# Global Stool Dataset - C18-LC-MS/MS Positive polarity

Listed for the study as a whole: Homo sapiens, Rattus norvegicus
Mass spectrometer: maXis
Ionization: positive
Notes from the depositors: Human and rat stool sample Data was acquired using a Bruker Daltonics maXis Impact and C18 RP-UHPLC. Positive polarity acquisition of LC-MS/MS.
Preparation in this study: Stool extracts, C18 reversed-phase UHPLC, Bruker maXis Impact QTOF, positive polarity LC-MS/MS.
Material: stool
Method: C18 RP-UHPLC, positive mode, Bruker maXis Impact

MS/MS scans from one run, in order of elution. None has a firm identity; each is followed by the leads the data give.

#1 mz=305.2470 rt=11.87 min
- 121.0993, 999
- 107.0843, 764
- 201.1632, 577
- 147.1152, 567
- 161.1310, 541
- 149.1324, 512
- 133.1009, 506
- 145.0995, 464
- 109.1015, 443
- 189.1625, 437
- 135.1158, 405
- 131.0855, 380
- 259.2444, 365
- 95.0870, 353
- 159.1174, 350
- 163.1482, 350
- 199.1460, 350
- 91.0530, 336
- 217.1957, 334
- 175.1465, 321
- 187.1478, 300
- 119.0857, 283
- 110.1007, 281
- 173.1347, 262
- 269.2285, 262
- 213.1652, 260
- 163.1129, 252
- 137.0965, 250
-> The ion is C20H33O2+.

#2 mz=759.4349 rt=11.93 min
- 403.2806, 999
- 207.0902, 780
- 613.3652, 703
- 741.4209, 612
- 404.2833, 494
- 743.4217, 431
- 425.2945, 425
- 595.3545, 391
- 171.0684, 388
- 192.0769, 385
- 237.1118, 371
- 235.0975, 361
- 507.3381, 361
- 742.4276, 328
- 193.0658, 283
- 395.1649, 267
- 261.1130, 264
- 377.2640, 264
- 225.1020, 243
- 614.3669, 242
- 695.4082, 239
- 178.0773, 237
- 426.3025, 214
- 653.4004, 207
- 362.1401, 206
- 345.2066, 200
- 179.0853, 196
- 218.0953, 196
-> Mass differences fit H2O to 741.4209.

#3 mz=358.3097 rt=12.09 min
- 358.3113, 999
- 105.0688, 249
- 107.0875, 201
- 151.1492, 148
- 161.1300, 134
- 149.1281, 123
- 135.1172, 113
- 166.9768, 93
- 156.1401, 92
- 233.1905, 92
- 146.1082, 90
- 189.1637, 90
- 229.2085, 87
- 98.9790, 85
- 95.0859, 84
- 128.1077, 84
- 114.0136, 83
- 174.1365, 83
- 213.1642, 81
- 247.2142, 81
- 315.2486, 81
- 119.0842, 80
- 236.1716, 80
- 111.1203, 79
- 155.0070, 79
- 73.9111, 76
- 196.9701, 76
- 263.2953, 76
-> Best ion formula, uncertain: C24H40NO+.

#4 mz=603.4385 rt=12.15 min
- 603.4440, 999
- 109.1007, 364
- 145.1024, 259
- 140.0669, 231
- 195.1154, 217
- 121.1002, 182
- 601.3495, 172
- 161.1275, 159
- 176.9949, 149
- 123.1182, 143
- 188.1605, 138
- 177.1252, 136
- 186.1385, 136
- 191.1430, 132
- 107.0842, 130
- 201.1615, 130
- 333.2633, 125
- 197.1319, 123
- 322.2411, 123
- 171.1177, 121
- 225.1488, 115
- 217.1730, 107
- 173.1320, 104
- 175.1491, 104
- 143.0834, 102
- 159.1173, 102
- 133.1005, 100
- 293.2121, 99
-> Low-mass fragments fit 173.1320 C13H17+, 133.1005 C10H13+, 121.1002 C9H13+, 109.1007 C8H13+.

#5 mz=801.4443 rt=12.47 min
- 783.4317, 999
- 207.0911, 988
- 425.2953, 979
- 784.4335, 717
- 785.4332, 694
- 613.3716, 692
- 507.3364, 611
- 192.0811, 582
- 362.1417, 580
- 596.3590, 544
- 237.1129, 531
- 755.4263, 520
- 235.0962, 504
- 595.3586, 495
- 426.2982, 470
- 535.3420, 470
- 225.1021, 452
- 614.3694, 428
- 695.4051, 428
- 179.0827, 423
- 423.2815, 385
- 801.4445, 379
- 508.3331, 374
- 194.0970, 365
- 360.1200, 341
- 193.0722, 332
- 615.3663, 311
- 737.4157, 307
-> Mass differences fit H2O to 783.4317.

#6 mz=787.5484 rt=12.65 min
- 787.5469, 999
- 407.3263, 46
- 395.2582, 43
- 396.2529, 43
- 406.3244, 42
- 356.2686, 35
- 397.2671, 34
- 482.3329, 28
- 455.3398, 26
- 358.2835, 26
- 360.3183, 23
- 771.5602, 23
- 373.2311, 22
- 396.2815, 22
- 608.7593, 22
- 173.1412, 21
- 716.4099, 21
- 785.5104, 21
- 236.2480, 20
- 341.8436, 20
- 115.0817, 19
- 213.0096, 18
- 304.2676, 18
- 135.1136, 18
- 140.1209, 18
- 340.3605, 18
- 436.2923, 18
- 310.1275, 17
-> Best ion formula, uncertain: C48H76NaO7+. This ion alone may not settle the call.

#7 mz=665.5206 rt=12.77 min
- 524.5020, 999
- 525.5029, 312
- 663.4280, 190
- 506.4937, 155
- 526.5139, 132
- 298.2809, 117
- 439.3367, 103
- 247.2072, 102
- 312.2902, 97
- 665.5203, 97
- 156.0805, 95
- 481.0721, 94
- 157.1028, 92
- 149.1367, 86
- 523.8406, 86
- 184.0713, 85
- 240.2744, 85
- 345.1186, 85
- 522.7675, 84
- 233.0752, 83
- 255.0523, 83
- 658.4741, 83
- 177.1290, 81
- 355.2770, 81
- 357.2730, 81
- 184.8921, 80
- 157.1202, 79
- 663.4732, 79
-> Best ion formula, uncertain: C35H74N2O7P+. A better scan would help confirm this. Estimated probability 0.72.
Fragment ions: 665.5203: C35H74N2O7P+ precursor; 524.5020: C33H66NO3+ loss of C2H8NO4P; 506.4937: C33H64NO2+ loss of C2H10NO5P; 357.2730: C19H37N2O4+; 312.2902: C19H38NO2+; 156.0805: C11H10N+

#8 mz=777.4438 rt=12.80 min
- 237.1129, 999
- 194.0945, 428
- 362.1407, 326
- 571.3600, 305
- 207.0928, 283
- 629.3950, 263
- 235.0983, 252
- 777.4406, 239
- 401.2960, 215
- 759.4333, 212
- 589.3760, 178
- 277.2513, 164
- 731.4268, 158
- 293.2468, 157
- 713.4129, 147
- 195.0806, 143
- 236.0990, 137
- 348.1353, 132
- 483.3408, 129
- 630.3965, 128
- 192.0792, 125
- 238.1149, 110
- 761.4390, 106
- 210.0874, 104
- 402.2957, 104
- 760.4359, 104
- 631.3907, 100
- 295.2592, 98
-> Mass differences fit H2O to 759.4333.

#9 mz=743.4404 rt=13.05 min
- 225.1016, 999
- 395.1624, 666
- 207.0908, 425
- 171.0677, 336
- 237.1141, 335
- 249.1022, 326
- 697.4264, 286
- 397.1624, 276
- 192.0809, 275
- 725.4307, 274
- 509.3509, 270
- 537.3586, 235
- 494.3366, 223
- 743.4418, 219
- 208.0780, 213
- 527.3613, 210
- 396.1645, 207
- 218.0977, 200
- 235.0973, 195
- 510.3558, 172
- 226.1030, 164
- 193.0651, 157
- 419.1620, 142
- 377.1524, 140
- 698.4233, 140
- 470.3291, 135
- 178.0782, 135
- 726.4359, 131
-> Mass differences fit H2O to 725.4307.

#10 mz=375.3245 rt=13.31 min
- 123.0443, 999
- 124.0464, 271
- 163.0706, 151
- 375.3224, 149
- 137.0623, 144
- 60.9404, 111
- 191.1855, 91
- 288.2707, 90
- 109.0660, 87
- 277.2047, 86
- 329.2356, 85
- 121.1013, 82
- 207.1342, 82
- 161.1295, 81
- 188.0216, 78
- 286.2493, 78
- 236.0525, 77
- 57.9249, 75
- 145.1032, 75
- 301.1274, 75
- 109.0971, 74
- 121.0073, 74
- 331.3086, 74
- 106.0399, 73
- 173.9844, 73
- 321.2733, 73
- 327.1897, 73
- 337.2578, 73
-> Likely formula C25H42O2 ([M+H]+, ion C25H43O2+). Likely class: Phenols. Estimated probability 0.74.
Fragment ions: 375.3224: C25H43O2+ precursor; 123.0443: C7H7O2+; 121.1013: C9H13+
Chance of each structure for C25H42O2 [M+H]+: 5-[(10E)-Nonadec-10-en-1-yl]benzene-1,3-diol, CCCCCCCCC=CCCCCCCCCCc1cc(O)cc(O)c1: 8%; 5-(14-Nonadecenyl)-1,3-benzenediol, CCCCC=CCCCCCCCCCCCCCc1cc(O)cc(O)c1: 5%; not listed: 87%

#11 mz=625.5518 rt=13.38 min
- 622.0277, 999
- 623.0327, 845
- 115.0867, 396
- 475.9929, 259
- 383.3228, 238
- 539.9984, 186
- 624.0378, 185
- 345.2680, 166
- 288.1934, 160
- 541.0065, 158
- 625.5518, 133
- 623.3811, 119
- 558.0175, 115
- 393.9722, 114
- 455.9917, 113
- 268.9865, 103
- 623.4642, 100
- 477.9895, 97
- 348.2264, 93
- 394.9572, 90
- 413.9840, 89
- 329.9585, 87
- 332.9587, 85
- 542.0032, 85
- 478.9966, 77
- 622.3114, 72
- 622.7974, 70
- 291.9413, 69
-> The ion is C37H73N2O5+. Much of the strong signal is not assigned to this ion.

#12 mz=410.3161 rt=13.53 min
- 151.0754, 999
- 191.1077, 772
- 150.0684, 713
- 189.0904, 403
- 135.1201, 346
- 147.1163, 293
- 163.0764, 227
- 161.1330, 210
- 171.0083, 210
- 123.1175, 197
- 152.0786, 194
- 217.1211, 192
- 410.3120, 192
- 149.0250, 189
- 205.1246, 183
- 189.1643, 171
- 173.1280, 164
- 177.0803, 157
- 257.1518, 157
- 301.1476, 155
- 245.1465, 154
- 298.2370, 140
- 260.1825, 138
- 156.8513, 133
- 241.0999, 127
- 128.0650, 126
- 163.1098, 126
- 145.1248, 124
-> Low-mass fragments fit 173.1280 C8H17N2O2+, 151.0754 C9H11O2+, 147.1163 C11H15+.

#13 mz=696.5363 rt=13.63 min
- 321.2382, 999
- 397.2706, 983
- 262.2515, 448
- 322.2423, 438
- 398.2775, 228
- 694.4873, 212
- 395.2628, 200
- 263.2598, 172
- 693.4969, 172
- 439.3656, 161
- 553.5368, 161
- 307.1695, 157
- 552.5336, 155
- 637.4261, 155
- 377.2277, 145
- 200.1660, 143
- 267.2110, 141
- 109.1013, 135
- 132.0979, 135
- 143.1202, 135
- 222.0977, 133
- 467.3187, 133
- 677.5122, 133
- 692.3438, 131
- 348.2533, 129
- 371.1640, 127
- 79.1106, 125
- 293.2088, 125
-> Best ion formula, uncertain: C40H74NO8+. A better scan would help confirm this.

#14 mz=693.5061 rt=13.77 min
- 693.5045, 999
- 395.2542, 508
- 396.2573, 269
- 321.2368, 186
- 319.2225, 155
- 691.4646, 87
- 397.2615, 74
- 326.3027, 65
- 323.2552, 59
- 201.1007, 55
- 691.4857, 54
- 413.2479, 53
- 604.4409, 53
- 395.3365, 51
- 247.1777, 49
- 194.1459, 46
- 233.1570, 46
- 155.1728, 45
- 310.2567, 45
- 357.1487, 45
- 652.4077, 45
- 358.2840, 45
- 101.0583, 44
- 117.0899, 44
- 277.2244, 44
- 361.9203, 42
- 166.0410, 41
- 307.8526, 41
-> Best ion formula, uncertain: C42H70NaO6+. This ion alone may not settle the call.

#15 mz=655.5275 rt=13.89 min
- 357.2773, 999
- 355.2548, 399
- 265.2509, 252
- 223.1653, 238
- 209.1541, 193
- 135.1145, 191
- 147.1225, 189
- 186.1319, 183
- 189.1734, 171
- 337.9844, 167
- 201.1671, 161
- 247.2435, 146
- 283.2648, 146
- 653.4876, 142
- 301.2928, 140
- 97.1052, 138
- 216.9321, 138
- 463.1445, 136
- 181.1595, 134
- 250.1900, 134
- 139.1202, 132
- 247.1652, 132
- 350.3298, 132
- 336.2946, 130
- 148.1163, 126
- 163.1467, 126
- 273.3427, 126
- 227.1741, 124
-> Best ion formula, uncertain: C42H71O5+. Much of the strong signal is not assigned to this ion.
